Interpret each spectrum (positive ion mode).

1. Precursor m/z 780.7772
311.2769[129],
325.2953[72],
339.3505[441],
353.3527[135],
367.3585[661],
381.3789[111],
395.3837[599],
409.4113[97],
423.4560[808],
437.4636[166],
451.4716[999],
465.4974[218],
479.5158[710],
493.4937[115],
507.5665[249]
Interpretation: Ion formula probably C50H102NO4+. A better scan would help confirm this. It comes off at 73.2 min.

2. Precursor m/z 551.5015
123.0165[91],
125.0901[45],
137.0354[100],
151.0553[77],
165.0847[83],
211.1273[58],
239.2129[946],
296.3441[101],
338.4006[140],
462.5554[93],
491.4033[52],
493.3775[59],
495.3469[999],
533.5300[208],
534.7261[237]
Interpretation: The ion is C35H67O4+. A better scan would help confirm this. Some main peaks are unassigned, so the spectrum may be mixed. It comes off at 73.1 min.

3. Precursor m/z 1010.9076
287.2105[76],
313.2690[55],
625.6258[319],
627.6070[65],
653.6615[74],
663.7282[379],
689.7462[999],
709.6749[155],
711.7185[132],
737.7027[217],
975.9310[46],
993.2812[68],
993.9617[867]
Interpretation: Ion formula probably C65H120NO6+. A better scan would help confirm this. It comes off at 73.2 min.

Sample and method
Species: Homo sapiens
MS platform: LTQ Orbitrap Velos
Preparation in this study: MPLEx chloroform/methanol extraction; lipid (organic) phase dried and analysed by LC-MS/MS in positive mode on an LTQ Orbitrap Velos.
Sample metadata: material: Calu-3 2B4 cells; method: lipidomics, positive mode; time: 3 hours; treatment: MERS-CoV delta4b mutant infection
Study: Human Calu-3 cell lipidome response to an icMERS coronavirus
